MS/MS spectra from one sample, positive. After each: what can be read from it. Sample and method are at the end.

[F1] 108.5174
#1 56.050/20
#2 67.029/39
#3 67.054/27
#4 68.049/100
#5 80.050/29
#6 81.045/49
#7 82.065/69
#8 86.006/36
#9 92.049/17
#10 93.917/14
Not annotated. RT 966 s.

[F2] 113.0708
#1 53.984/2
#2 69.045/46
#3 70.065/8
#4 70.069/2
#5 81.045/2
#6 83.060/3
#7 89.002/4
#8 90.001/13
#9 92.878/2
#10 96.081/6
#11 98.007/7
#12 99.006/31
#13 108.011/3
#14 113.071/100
Ion C5H9N2O+, likely [M+H]+ of C5H8N2O; structure open. RT 968 s.

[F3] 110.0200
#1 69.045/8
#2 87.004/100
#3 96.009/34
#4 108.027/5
Likely magnesium adduct ion: MgC2H4N3O+. A better scan would help confirm this. RT 969 s.

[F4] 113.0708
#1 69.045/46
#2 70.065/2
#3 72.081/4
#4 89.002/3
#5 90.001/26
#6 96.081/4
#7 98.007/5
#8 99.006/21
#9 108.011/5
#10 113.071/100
Ion C5H9N2O+, likely [M+H]+ of C5H8N2O; structure open. RT 974 s.

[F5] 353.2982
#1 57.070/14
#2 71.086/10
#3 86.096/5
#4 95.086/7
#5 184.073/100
Small ions: 95.086 C7H11+, 86.096 C5H12N+, 71.086 C5H11+, 57.070 C4H9+. RT 979 s.

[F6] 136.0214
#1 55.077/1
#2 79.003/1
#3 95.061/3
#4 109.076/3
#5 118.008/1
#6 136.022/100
Tentative composition C7H6NS+. RT 979 s.

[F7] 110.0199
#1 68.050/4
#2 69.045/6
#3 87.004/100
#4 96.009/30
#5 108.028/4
Likely magnesium adduct ion: MgC2H4N3O+. A better scan would help confirm this. RT 982 s.

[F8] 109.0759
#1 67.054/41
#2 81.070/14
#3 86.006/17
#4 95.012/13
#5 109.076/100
Ion C6H9N2+, likely [M+H]+ of C6H8N2; structure open. RT 983 s.

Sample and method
Organism or sample type: Homo sapiens
Preparation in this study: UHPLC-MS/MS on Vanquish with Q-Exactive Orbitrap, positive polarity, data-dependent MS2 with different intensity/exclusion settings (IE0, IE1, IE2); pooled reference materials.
Run details: material: serum (reference material SRM 971); method: LC-MS/MS positive, data-dependent MS2 setting IE1
Study: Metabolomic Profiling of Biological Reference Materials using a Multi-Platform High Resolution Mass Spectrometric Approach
